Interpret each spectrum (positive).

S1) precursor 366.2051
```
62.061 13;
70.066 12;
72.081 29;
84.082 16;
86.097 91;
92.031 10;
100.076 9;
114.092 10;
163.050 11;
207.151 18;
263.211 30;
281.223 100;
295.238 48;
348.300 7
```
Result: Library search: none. No confident formula. By mass alone: 114.092 C6H12NO+, 100.076 C5H10NO+, 86.097 C5H12N+, 72.081 C4H10N+. Often a marker: 86.097 (leucine or isoleucine immonium); isomers are possible. tR 546 s.

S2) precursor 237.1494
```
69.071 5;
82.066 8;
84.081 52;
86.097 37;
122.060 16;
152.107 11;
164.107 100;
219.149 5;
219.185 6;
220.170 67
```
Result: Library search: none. No confident formula. By mass alone: 86.097 C5H12N+, 84.081 C5H10N+. Often a marker: 86.097 (leucine or isoleucine immonium), 84.081 (lysine or pipecolate immonium); isomers are possible. tR 548 s.

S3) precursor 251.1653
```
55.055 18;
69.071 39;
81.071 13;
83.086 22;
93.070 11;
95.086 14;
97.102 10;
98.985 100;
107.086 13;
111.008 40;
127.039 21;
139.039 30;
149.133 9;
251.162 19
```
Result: The ion is C15H23O3+. tR 548 s.
Assigned peaks: 251.162: precursor; 149.133: C11H17+; 139.039: C7H7O3+; 127.039: C6H7O3+; 111.008: C5H3O3+; 107.086: C8H11+; 97.102: C7H13+; 95.086: C7H11+; 93.070: C7H9+; 83.086: C6H11+; 81.071: C6H9+; 69.071: C5H9+; 55.055: C4H7+

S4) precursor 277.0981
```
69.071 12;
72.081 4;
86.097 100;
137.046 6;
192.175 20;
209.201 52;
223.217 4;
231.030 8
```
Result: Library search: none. No confident formula. By mass alone: 86.097 C5H12N+, 69.071 C5H9+. Often a marker: 86.097 (leucine or isoleucine immonium); isomers are possible. tR 548 s.

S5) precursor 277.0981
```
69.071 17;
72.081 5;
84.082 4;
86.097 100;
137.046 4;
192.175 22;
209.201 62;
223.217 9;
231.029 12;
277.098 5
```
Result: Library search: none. No confident formula. By mass alone: 86.097 C5H12N+, 69.071 C5H9+. Often a marker: 86.097 (leucine or isoleucine immonium); isomers are possible. tR 548 s.

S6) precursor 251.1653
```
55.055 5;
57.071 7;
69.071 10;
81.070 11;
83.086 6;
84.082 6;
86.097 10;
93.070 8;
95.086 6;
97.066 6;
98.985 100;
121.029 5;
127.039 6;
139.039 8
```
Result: The ion is C15H23O3+. This scan alone may not settle the call. Much of the strong signal is not assigned to this ion. tR 551 s.

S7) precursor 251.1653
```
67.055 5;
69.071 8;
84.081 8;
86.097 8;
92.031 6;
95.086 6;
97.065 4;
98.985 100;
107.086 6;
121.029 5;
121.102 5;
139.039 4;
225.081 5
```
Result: The ion is C15H23O3+. This scan alone may not settle the call. Much of the strong signal is not assigned to this ion. tR 551 s.

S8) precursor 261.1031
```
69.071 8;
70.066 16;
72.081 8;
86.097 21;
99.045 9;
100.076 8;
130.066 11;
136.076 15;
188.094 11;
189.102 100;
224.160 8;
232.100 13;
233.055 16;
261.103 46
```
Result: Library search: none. Tentative formulas, best first: C17H13N2O+ (74% of fragment height). By mass alone: 136.076 C8H10NO+, 100.076 C5H10NO+, 86.097 C5H12N+, 72.081 C4H10N+, 70.066 C4H8N+, 69.071 C5H9+. Often a marker: 86.097 (leucine or isoleucine immonium), 70.066 (proline immonium); isomers are possible. tR 552 s.

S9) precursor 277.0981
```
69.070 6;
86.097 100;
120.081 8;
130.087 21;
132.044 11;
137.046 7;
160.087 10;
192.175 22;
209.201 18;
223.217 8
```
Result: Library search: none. No confident formula. By mass alone: 160.087 C9H10N3+, 130.087 C6H12NO2+, 120.081 C8H10N+, 86.097 C5H12N+, 69.070 C5H9+. Often a marker: 86.097 (leucine or isoleucine immonium); isomers are possible. tR 552 s.

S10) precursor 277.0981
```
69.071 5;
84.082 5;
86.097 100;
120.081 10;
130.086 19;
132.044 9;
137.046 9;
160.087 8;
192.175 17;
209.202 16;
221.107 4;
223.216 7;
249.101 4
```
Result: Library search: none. No confident formula. By mass alone: 160.087 C9H10N3+, 130.086 C6H12NO2+, 120.081 C8H10N+, 86.097 C5H12N+, 69.071 C5H9+. Often a marker: 86.097 (leucine or isoleucine immonium); isomers are possible. tR 552 s.

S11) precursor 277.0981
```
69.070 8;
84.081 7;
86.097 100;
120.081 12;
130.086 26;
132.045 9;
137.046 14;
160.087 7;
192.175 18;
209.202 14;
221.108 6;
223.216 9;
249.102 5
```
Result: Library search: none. Tentative formulas, best first: C14H14FN2O3+ (56% of fragment height); C17H13N2O2+ (60% of fragment height). If right, neutral C14H13FN2O3, [M+H]+. If C14H14FN2O3+: fragments: 221.108 C12H14FN2O+, 132.045 C8H6NO+, 120.081 C8H10N+, 84.081 C5H10N+, 69.070 C5H9+. tR 552 s.

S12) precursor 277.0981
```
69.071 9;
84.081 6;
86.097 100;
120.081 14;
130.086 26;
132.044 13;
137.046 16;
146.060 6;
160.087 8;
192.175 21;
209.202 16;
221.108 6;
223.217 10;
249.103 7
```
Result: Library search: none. Tentative formulas, best first: C17H13N2O2+ (57% of fragment height). By mass alone: 160.087 C9H10N3+, 130.086 C6H12NO2+, 120.081 C8H10N+, 86.097 C5H12N+, 84.081 C5H10N+, 69.071 C5H9+. Often a marker: 86.097 (leucine or isoleucine immonium); isomers are possible. tR 552 s.

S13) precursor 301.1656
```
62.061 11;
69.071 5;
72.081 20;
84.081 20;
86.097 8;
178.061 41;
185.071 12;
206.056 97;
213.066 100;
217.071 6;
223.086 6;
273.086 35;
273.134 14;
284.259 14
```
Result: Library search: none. No confident formula. Precursor loses C2H4 to 273.134. By mass alone: 86.097 C5H12N+, 84.081 C5H10N+, 72.081 C4H10N+, 69.071 C5H9+, 62.061 C2H8NO+. Often a marker: 84.081 (lysine or pipecolate immonium); isomers are possible. tR 552 s.

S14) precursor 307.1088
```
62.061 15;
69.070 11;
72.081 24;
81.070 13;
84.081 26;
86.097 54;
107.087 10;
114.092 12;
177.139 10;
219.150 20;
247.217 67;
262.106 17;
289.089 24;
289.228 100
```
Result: Tentative composition C13H20N2NaO3S+. tR 553 s.

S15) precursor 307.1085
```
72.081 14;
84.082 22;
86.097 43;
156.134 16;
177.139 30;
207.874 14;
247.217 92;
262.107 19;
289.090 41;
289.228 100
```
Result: Tentative composition C13H20N2NaO3S+. tR 553 s.

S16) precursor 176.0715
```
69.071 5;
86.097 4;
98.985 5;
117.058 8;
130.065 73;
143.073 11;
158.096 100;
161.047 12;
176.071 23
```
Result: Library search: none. No confident formula. Precursor loses CH2O2 to 130.065. By mass alone: 130.065 C9H8N+. Often a marker: 130.065 (indole methylene); isomers are possible. tR 554 s.

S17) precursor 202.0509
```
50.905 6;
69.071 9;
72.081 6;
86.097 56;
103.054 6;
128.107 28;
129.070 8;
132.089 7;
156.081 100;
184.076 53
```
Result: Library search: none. No confident formula. By mass alone: 103.054 C8H7+. tR 554 s.

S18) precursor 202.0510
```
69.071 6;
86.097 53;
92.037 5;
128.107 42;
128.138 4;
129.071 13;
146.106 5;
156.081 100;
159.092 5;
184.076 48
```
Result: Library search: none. No confident formula. tR 554 s.

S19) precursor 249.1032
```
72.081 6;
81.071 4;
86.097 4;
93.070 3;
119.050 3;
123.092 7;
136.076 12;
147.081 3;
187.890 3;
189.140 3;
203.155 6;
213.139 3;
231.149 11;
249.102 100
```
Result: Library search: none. No confident formula. By mass alone: 123.092 C7H11N2+, 93.070 C7H9+, 86.097 C5H12N+, 81.071 C6H9+, 72.081 C4H10N+. Often a marker: 86.097 (leucine or isoleucine immonium); isomers are possible. tR 555 s.

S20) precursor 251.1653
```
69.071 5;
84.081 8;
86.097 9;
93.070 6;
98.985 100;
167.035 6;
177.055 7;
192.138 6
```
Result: Tentative composition C15H23O3+. This scan alone may not settle the call. Much of the strong signal is not assigned to this ion. tR 555 s.

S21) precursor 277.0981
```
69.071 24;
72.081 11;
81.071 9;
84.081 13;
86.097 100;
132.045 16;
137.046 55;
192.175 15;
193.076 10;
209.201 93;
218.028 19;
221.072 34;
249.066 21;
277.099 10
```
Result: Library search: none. No confident formula. By mass alone: 86.097 C5H12N+, 84.081 C5H10N+, 81.071 C6H9+, 72.081 C4H10N+, 69.071 C5H9+. Often a marker: 86.097 (leucine or isoleucine immonium); isomers are possible. tR 555 s.

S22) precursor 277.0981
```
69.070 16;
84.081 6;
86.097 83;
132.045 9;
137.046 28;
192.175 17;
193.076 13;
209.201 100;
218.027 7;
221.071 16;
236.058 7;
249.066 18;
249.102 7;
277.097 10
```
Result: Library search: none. No confident formula. By mass alone: 86.097 C5H12N+, 84.081 C5H10N+, 69.070 C5H9+. Often a marker: 86.097 (leucine or isoleucine immonium); isomers are possible. tR 556 s.

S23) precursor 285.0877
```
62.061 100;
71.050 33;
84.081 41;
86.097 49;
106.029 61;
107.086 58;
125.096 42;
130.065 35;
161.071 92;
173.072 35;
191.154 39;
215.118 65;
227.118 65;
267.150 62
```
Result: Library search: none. No confident formula. By mass alone: 130.065 C9H8N+, 125.096 C8H13O+, 107.086 C8H11+, 84.081 C5H10N+, 71.050 C4H7O+, 62.061 C2H8NO+. Often a marker: 130.065 (indole methylene), 84.081 (lysine or pipecolate immonium); isomers are possible. tR 556 s.

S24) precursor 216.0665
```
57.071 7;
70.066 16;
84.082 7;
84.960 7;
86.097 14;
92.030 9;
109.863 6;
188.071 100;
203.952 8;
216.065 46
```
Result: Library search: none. No confident formula. tR 558 s.

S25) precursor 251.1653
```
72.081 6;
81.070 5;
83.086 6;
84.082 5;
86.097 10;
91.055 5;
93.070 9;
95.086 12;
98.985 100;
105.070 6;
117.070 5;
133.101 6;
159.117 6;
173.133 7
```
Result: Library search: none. No confident formula. By mass alone: 173.133 C13H17+, 159.117 C12H15+, 117.070 C9H9+, 105.070 C8H9+, 95.086 C7H11+, 93.070 C7H9+, 86.097 C5H12N+, 84.082 C5H10N+, 83.086 C6H11+, 81.070 C6H9+, 72.081 C4H10N+. tR 559 s.

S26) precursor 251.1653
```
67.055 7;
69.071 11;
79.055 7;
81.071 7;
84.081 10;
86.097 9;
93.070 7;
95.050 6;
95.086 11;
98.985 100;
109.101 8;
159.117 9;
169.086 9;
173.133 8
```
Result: Tentative composition C15H23O3+. This scan alone may not settle the call. Much of the strong signal is not assigned to this ion. tR 559 s.

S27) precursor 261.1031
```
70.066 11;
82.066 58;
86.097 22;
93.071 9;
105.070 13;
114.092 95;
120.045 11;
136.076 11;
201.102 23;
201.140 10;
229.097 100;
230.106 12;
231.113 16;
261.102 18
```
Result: Tentative composition C17H13N2O+. This scan alone may not settle the call. tR 559 s.

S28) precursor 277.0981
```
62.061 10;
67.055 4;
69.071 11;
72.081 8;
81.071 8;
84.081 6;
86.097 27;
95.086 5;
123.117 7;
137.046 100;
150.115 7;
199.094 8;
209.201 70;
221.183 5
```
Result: Tentative composition C17H13N2O2+. This scan alone may not settle the call. tR 559 s.

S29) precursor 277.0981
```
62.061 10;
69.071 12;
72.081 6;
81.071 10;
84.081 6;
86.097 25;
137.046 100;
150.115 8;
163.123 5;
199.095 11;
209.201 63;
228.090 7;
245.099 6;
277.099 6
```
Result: Tentative composition C17H13N2O2+. This scan alone may not settle the call. tR 559 s.

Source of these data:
Species: Caenorhabditis elegans
Acquired on: Q Exactive HF
Study design: Comparative metabolomics of C. elegans mutants lacking lysosome-related organelles (glo-1) or carboxylesterases (cest genes) against wild type, to find which modular ascarosides and glucosides depend on them. Worm body (endo) and spent medium (exo) extracts were analysed.
Method: MS2 acquisition: prm
Material: spent medium (exo-metabolome)
Genotype: wild type (N2)
Dataset: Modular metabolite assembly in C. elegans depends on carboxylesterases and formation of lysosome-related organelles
